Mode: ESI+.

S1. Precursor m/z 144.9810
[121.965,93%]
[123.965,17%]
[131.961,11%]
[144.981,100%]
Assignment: Likely inorganic or metal-containing ion. RT 14.5 min.

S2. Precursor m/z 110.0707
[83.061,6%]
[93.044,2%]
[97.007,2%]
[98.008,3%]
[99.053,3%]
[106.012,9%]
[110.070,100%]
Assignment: Composition C5H8N3+; not identified further. A better scan would help confirm this. RT 14.5 min.

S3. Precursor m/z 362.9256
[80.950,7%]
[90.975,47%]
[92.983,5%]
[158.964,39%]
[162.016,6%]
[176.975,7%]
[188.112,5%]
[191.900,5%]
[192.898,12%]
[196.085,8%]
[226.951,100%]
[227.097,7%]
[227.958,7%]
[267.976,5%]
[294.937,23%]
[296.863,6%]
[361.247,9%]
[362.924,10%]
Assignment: Likely inorganic or metal-containing ion. RT 14.5 min.

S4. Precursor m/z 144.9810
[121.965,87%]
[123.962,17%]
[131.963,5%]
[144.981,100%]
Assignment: Likely inorganic or metal-containing ion. RT 14.5 min.

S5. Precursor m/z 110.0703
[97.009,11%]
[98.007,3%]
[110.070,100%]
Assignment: Best ion formula, uncertain: C5H8N3+. RT 14.5 min.

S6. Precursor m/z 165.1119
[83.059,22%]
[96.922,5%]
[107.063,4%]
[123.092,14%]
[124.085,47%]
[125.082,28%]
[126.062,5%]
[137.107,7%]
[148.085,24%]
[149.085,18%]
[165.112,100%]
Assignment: Best ion formula, uncertain: C8H13N4+. A better scan would help confirm this. RT 14.5 min.

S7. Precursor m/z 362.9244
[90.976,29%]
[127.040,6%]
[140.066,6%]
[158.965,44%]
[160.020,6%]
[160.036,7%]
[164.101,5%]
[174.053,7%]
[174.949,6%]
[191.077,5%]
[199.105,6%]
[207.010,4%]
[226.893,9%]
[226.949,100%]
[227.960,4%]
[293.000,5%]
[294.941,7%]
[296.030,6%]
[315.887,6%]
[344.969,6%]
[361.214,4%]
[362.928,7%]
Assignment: Likely inorganic or metal-containing ion. RT 14.5 min.

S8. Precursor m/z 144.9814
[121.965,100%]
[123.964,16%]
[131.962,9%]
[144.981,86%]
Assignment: Likely inorganic or metal-containing ion. RT 14.5 min.

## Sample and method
Organism or sample type: Citrus sinensis
Acquired on: maXis 4G
Preparation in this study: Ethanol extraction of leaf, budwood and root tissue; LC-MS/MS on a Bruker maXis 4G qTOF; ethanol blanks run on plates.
Genotype: rootstock Sour Orange
Extract: ethanol
Material: Budwood
Disease rating: 3.5
Health: Sick
Setting: orchard grove
Strain: Parson Brown scion
Study: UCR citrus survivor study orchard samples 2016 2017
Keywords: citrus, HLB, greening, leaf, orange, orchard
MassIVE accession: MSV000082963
